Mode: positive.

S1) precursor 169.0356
m/z:55.9348; intensity:1
m/z:70.0402; intensity:2
m/z:70.9583; intensity:1
m/z:88.9683; intensity:3
m/z:98.0349; intensity:4; ann:C3H4N3O+ (loss of C2HNO2)
m/z:126.0298; intensity:11; ann:C4H4N3O2+ (loss of HNCO)
m/z:128.9507; intensity:16
m/z:141.0406; intensity:32; ann:C4H5N4O2+ (loss of CO)
m/z:146.9613; intensity:11
m/z:152.0091; intensity:10
m/z:152.0704; intensity:2
m/z:169.0356; intensity:100; ann:C5H5N4O3+ precursor
Annotation?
[M+H]+ of C5H4N4O3, probably Uric acid, O=c1[nH]c(=O)c2[nH]c(O)nc2[nH]1. Class: Imidazopyrimidines. Confidence 0.88. It comes off at 0.3 min.
Candidates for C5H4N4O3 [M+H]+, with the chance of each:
- Uric acid, O=c1[nH]c(=O)c2[nH]c(O)nc2[nH]1 88%
- 2,4-dihydro-1H-pyrazolo[4,3-d]pyrimidine-3,5,7-trione, O=c1[nH]c(=O)c2[nH][nH]c(=O)c2[nH]1 3%
- something else 9%

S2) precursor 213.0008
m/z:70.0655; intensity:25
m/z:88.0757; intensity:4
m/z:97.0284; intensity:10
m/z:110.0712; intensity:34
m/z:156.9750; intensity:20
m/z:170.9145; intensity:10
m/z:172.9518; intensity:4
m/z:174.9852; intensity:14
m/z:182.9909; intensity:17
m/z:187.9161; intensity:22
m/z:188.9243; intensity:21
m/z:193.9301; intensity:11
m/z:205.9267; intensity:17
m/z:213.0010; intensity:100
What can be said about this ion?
Precursor loses CH2O to 182.9909. No confident formula. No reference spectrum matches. It comes off at 0.3 min.

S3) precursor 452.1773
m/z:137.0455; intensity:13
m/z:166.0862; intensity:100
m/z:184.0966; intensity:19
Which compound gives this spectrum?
Low-mass fragments fit 137.0455 C5H5N4O+. Formula candidates: C19H26N5O8+ 0.25. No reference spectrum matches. It comes off at 0.3 min.

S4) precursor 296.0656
m/z:86.0965; intensity:15; ann:C5H12N+
m/z:104.1069; intensity:100; ann:C5H14NO+ choline
m/z:236.9924; intensity:25; ann:C5H11KO6P+ (*CCOP(=O)([O-])OCC(O)CO)
m/z:296.0655; intensity:22; ann:C8H20KNO6P+ precursor
What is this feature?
[M+K]+ of C8H20NO6P, probably Glycero-3-phosphocholine, C[N+](C)(C)CCOP(=O)([O-])OCC(O)CO. Class: Glycerophospholipids. Confidence 0.87. It comes off at 0.3 min.
Candidates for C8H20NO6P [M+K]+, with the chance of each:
- Glycero-3-phosphocholine, C[N+](C)(C)CCOP(=O)([O-])OCC(O)CO 87%
- something else 13%

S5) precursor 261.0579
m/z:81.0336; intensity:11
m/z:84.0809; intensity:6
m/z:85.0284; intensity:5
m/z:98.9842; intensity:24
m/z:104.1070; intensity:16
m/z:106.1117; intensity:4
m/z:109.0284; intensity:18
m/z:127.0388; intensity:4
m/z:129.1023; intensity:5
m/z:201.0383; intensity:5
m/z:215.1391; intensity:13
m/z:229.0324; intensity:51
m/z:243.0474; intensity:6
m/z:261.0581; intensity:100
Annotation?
Precursor loses H2O to 243.0474, CH4O to 229.0324. Low-mass fragments fit 109.0284 C6H5O2+, 85.0284 C4H5O2+, 81.0336 C5H5O+. No confident formula. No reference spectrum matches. It comes off at 0.3 min.

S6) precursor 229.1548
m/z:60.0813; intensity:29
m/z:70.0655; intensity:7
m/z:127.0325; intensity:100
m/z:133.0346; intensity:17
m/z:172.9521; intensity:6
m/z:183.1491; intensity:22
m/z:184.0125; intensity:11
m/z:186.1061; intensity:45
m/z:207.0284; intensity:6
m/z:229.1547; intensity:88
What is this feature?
Composition C11H21N2O3+; not identified further. A better scan would help confirm this. Some main peaks are unassigned, so the spectrum may be mixed. It comes off at 0.2 min.

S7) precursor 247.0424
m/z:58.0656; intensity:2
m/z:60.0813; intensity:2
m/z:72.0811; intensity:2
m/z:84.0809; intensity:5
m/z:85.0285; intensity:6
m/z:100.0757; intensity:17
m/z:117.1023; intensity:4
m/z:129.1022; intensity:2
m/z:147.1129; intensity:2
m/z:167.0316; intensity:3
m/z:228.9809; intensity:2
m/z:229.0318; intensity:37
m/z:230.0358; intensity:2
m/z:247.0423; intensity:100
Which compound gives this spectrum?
Precursor loses H2O to 229.0318. Low-mass fragments fit 85.0285 C4H5O2+. Commonly read as 85.0285 (the acylcarnitine marker), though other structures fit. Formula candidates: C5H15N2O5S2+ 0.20. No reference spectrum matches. It comes off at 0.3 min.

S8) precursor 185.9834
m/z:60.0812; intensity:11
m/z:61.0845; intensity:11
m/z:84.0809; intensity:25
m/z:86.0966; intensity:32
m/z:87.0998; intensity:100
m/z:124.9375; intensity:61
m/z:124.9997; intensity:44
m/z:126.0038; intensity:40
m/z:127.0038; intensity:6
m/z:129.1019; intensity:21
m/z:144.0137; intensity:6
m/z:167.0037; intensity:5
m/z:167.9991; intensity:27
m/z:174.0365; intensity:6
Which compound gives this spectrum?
Reads as inorganic or metal-containing ion. A better scan would help confirm this. Confidence 0.78. It comes off at 0.2 min.

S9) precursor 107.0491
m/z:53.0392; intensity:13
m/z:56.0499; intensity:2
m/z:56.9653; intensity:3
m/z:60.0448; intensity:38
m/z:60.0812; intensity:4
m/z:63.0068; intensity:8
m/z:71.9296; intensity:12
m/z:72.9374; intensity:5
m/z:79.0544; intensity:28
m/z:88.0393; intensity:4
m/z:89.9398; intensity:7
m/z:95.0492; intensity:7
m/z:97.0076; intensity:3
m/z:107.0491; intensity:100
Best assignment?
Composition C7H7O+; not identified further. Possibly formed in the source. It comes off at 0.3 min.

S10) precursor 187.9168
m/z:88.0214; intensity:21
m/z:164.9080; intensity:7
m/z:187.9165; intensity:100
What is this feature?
Reads as inorganic or metal-containing ion. A better scan would help confirm this. Confidence 0.78. It comes off at 0.5 min.

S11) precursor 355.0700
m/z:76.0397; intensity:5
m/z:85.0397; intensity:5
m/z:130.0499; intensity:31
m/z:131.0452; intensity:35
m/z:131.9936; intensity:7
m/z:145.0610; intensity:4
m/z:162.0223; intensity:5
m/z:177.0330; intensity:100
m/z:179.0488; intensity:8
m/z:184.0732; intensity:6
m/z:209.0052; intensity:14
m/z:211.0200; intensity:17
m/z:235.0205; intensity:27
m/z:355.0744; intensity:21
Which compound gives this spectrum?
Low-mass fragments fit 130.0499 C5H8NO3+, 76.0397 C2H6NO2+. No confident formula. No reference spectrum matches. It comes off at 0.4 min.

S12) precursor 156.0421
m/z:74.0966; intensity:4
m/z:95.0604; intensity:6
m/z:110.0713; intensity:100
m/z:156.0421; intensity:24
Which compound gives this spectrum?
Reads as inorganic or metal-containing ion. A better scan would help confirm this. Confidence 0.78. It comes off at 0.3 min.

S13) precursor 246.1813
m/z:58.0656; intensity:6; ann:C3H8N+
m/z:70.0655; intensity:9; ann:C4H8N+
m/z:72.0811; intensity:18; ann:C4H10N+
m/z:84.0809; intensity:29; ann:C5H10N+
m/z:100.0757; intensity:44; ann:C5H10NO+
m/z:117.1020; intensity:12; ann:C5H13N2O+
m/z:118.0860; intensity:6; ann:C5H12NO2+
m/z:129.1022; intensity:21; ann:C6H13N2O+
m/z:130.0863; intensity:14; ann:C6H12NO2+
m/z:147.1129; intensity:24; ann:C6H15N2O2+ (loss of C5H9NO)
m/z:167.0313; intensity:7
m/z:229.0321; intensity:100
m/z:246.1808; intensity:57; ann:C11H24N3O3+ precursor
Best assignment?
Composition C11H24N3O3+; not identified further. Class: Carboxylic acids and derivatives. Confidence 0.99. It comes off at 0.2 min.

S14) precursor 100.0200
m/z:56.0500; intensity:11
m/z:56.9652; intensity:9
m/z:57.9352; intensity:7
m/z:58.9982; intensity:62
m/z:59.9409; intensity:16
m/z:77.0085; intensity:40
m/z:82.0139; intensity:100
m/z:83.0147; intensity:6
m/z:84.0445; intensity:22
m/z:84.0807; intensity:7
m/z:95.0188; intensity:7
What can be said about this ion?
No confident formula. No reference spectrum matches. It comes off at 0.2 min.

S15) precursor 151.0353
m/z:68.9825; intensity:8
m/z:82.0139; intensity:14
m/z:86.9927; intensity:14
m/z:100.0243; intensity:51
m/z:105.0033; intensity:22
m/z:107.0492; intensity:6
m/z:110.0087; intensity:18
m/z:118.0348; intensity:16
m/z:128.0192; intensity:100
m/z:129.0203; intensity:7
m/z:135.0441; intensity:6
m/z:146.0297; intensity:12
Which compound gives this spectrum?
Likely magnesium adduct ion: MgC5H7N2O2+. Confidence 0.79. It comes off at 0.2 min.

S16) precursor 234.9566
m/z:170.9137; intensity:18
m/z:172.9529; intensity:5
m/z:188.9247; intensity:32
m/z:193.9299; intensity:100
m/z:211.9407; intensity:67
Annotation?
Reads as inorganic or metal-containing ion. Confidence 0.80. It comes off at 0.4 min.

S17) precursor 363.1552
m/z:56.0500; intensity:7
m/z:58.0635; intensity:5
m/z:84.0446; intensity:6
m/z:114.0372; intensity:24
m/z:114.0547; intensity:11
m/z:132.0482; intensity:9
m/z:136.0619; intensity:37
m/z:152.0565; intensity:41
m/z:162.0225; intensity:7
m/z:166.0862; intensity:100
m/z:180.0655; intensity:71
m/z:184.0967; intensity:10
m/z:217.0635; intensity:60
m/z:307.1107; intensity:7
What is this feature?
Low-mass fragments fit 136.0619 C5H6N5+, 114.0547 C5H8NO2+, 84.0446 C4H6NO+, 56.0500 C3H6N+. Commonly read as 136.0619 (protonated adenine), though other structures fit. No confident formula. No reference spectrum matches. It comes off at 0.3 min.

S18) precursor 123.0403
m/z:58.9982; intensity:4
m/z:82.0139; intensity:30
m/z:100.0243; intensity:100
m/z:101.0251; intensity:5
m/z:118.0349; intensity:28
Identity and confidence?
Likely magnesium adduct ion: MgC4H7N2O+. Confidence 0.89. It comes off at 0.2 min.

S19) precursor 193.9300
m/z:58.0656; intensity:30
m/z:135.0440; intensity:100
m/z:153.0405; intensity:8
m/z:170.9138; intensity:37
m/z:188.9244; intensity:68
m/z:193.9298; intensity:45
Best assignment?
Reads as inorganic or metal-containing ion. A better scan would help confirm this. Confidence 0.78. It comes off at 0.4 min.

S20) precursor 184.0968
m/z:60.0814; intensity:8; ann:C3H10N+
m/z:86.0966; intensity:46; ann:C5H12N+ (loss of C4H2O3)
m/z:87.1000; intensity:4
m/z:107.0494; intensity:8; ann:C7H7O+ (loss of C2H7NO2)
m/z:124.9999; intensity:31
m/z:135.0445; intensity:8; ann:C8H7O2+ (loss of CH7NO)
m/z:166.0863; intensity:100; ann:C9H12NO2+ (loss of H2O)
m/z:167.0896; intensity:24
Identity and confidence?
[M+H]+ of C9H13NO3, probably Epinephrine, CNCC(O)c1ccc(O)c(O)c1. Class: Phenols. Confidence 0.85. It comes off at 0.4 min.
Candidates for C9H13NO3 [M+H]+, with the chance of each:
- Epinephrine, CNCC(O)c1ccc(O)c(O)c1 85%
- something else 15%

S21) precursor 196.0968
m/z:74.0604; intensity:11; ann:C3H8NO+
m/z:123.0443; intensity:5; ann:C7H7O2+ (loss of C3H7NO)
m/z:132.0809; intensity:8; ann:C9H10N+ (loss of CH2O2 + H2O)
m/z:154.9415; intensity:6
m/z:160.0759; intensity:14; ann:C10H10NO+ (loss of 2 H2O)
m/z:172.9523; intensity:12
m/z:176.0706; intensity:33
m/z:178.0863; intensity:89; ann:C10H12NO2+ (loss of H2O)
m/z:179.0901; intensity:5
m/z:181.0735; intensity:5
m/z:190.9628; intensity:4
m/z:196.0968; intensity:100; ann:C10H14NO3+ precursor
What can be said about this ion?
[M+H]+ of C10H13NO3; best candidate, uncertain: N-methyl-4,6,7-trihydroxy-1,2,3,4-tetrahydroisoquinoline, CN1Cc2cc(O)c(O)cc2C(O)C1. Confidence 0.55. It comes off at 0.3 min.
Candidates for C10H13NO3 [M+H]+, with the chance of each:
- N-methyl-4,6,7-trihydroxy-1,2,3,4-tetrahydroisoquinoline, CN1Cc2cc(O)c(O)cc2C(O)C1 55%
- 2-methyl-3,4-dihydro-1H-isoquinoline-4,7,8-triol, CN1Cc2c(ccc(O)c2O)C(O)C1 9%
- CN1Cc2cc(O)c(O)cc2CC1O (in silico) 3%
- something else 33%

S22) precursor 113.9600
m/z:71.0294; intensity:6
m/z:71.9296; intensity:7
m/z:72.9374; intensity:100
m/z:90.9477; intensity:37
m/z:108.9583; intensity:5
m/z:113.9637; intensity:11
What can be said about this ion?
Reads as inorganic or metal-containing ion. Confidence 0.80. It comes off at 0.2 min.

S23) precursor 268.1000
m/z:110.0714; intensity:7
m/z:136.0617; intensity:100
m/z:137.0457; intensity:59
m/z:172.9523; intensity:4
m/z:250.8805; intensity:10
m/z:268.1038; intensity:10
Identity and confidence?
Low-mass fragments fit 110.0714 C5H8N3+. No confident formula. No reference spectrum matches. It comes off at 0.4 min.

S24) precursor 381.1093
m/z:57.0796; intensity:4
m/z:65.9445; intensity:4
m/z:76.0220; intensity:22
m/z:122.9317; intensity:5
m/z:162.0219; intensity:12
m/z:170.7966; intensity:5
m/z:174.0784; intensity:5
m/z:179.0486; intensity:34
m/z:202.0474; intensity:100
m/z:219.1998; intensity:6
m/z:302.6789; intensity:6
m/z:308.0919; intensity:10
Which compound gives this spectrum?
Formula candidates: C15H22N2NaO6S+ 0.12. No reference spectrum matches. It comes off at 0.4 min.

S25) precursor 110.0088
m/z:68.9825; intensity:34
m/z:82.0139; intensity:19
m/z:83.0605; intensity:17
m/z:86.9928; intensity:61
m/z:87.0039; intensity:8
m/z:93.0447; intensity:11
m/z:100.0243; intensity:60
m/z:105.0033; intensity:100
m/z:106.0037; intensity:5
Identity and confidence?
Likely magnesium adduct ion: MgC3H4NO2+. Confidence 0.96. It comes off at 0.2 min.

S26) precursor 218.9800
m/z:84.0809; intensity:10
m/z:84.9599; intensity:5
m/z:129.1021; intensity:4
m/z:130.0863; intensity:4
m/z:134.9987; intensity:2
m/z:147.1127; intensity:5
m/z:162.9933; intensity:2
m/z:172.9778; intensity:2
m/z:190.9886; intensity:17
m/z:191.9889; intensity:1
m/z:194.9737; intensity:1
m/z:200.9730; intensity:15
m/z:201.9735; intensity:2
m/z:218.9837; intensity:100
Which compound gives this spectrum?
No confident formula. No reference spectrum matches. It comes off at 0.2 min.

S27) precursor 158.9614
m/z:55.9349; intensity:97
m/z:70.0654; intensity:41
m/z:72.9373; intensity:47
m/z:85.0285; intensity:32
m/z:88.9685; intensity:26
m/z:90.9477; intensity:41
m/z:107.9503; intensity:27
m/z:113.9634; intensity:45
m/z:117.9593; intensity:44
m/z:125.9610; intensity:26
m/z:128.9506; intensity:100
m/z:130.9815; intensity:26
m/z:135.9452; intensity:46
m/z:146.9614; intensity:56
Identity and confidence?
Reads as inorganic or metal-containing ion. Confidence 0.80. It comes off at 0.4 min.

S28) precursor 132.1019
m/z:72.9374; intensity:16
m/z:86.0965; intensity:100; ann:C5H12N+ (loss of CH2O2)
m/z:90.0549; intensity:77; ann:C3H8NO2+ (loss of C3H6)
m/z:113.9636; intensity:7
What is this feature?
Ion C6H14NO2+, likely [M+H]+ of C6H13NO2; structure open. Class: Carboxylic acids and derivatives. A better scan would help confirm this. Confidence 0.92. It comes off at 0.4 min.
Candidates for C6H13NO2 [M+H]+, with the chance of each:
- 2-(propan-2-ylamino)propanoic acid, CC(C)NC(C)C(=O)O 23%
- Leucine, CC(C)CC(N)C(=O)O 7%
- something else 70%

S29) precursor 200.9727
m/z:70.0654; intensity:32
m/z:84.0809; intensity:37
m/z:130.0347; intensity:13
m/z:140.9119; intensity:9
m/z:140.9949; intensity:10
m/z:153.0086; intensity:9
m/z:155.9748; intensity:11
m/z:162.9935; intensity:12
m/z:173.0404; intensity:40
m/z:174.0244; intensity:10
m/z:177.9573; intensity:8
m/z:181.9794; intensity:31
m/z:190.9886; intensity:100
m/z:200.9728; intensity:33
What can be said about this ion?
Best ion formula, uncertain: C7H2N2NaO2S+. Another ion of the same compound would help confirm this. Some main peaks are unassigned, so the spectrum may be mixed. It comes off at 0.2 min.

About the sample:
Source: Mus musculus
Instrument: Q Exactive
Method: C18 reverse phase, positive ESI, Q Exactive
Extract: methanol-water (1:1)
Material: adrenal gland
Sex: female
Study: ABX 3D Mouse Plates 17-21
